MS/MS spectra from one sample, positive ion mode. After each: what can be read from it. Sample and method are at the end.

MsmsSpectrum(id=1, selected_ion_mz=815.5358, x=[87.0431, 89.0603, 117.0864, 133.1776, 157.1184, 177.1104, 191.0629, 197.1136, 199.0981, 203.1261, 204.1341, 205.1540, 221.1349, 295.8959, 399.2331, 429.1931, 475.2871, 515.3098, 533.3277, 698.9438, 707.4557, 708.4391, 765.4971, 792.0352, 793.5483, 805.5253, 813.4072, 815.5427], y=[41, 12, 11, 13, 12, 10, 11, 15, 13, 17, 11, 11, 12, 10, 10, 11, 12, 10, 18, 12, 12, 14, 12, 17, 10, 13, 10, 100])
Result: Low-mass fragments fit 89.0603 C4H9O2+, 87.0431 C4H7O2+. No formula scored well. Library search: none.

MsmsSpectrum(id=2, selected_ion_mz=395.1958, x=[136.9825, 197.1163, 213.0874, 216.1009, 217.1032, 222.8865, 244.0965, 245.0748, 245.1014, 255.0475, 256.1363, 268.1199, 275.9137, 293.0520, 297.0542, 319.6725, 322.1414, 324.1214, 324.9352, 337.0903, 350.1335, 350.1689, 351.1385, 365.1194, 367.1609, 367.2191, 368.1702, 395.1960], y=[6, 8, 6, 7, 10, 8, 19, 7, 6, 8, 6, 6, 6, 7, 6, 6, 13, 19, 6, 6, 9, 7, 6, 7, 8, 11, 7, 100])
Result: [M+H]+ of C23H26N2O4; best candidate, uncertain: Brucine, COc1cc2c(cc1OC)C13CCN4CC5=CCOC6CC(=O)N2C1C6C5CC43.

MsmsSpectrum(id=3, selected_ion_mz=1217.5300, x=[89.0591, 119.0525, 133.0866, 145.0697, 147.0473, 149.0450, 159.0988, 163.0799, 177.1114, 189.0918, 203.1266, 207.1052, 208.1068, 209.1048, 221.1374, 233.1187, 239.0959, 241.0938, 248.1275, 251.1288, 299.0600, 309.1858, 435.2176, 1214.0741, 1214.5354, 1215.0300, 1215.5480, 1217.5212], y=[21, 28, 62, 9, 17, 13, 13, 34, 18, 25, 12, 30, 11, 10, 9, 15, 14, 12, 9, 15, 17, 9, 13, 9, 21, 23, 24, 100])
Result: Low-mass fragments fit 133.0866 C6H13O3+, 89.0591 C4H9O2+. No formula scored well. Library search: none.

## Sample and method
Species: Homo sapiens
Mass spectrometer: maXis
Material: axilla skin swab
Side: Left
Extract: methanol 100%
Clinical group: transplant recipients, chronic illness
Method: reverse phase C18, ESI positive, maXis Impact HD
Time: lab visit
Treatment: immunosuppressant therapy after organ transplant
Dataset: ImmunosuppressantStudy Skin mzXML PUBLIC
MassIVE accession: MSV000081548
